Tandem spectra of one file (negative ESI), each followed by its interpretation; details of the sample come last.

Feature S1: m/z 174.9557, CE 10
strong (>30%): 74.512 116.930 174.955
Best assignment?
Reads as inorganic or metal-containing ion. A better scan would help confirm this. Estimated probability 0.77. Retention 3.2 min.

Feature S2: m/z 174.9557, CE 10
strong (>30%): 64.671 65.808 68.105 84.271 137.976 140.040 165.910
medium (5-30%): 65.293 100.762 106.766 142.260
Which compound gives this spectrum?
Reads as inorganic or metal-containing ion. A better scan would help confirm this. Estimated probability 0.78. Retention 3.2 min.

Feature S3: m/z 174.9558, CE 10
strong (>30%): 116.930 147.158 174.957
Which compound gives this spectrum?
Reads as inorganic or metal-containing ion. A better scan would help confirm this. Estimated probability 0.78. Retention 2.9 min.

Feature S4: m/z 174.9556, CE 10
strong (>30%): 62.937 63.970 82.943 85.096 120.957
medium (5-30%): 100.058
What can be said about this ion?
Best ion formula, uncertain: CH5O6P2-. Some main peaks are unassigned, so the spectrum may be mixed. Retention 3.1 min.

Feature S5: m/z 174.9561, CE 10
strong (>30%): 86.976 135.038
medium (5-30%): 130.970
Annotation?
Reads as inorganic or metal-containing ion. A better scan would help confirm this. Estimated probability 0.78. Retention 3.6 min.

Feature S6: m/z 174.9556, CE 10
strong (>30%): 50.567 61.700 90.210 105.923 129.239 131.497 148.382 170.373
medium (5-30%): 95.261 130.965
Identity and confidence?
Reads as inorganic or metal-containing ion. A better scan would help confirm this. Estimated probability 0.78. Retention 2.8 min.

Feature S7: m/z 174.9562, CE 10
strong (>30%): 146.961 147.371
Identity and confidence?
Reads as inorganic or metal-containing ion. A better scan would help confirm this. Estimated probability 0.77. Retention 2.9 min.

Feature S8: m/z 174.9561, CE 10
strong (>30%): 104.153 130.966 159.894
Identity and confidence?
Reads as inorganic or metal-containing ion. A better scan would help confirm this. Estimated probability 0.78. Retention 3.3 min.

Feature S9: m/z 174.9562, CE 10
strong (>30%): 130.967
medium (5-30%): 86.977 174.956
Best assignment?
Reads as inorganic or metal-containing ion. A better scan would help confirm this. Estimated probability 0.72. Retention 3.1 min.

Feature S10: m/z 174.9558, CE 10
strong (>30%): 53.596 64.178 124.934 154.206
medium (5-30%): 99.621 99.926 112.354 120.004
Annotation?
Reads as inorganic or metal-containing ion. A better scan would help confirm this. Estimated probability 0.78. Retention 2.9 min.

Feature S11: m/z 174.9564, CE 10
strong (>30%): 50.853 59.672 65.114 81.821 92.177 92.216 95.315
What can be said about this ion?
Reads as inorganic or metal-containing ion. A better scan would help confirm this. Estimated probability 0.76. Retention 2.9 min.

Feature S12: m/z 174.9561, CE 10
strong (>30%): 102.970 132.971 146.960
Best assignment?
Reads as inorganic or metal-containing ion. A better scan would help confirm this. Estimated probability 0.78. Retention 3.2 min.

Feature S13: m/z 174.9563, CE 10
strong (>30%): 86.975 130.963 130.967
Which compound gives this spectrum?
Reads as inorganic or metal-containing ion. A better scan would help confirm this. Estimated probability 0.76. Retention 3.3 min.

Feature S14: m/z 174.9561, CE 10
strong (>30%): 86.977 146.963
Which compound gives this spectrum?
Reads as inorganic or metal-containing ion. A better scan would help confirm this. Estimated probability 0.78. Retention 2.9 min.

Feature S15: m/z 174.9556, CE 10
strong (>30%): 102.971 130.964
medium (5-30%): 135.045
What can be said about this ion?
Reads as inorganic or metal-containing ion. Estimated probability 0.80. Retention 3.2 min.

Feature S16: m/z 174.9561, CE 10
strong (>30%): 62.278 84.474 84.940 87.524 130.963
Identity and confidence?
Reads as inorganic or metal-containing ion. A better scan would help confirm this. Estimated probability 0.78. Retention 2.9 min.

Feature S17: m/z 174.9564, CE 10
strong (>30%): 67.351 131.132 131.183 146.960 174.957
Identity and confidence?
Reads as inorganic or metal-containing ion. A better scan would help confirm this. Estimated probability 0.69. Retention 3.3 min.

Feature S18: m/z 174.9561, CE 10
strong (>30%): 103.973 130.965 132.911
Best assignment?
Reads as inorganic or metal-containing ion. A better scan would help confirm this. Estimated probability 0.77. Retention 3.0 min.

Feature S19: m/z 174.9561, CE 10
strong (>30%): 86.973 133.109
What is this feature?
Reads as inorganic or metal-containing ion. A better scan would help confirm this. Estimated probability 0.78. Retention 3.0 min.

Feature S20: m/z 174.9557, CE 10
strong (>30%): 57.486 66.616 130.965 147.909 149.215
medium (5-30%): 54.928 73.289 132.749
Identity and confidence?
Reads as inorganic or metal-containing ion. A better scan would help confirm this. Estimated probability 0.78. Retention 2.9 min.

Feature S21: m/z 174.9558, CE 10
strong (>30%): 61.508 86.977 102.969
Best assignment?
Reads as inorganic or metal-containing ion. Estimated probability 0.80. Retention 2.9 min.

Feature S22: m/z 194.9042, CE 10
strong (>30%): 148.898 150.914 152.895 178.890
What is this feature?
Reads as inorganic or metal-containing ion. A better scan would help confirm this. Estimated probability 0.78. Retention 2.9 min.

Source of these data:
Instrument: Waters SYNAPT G2-S
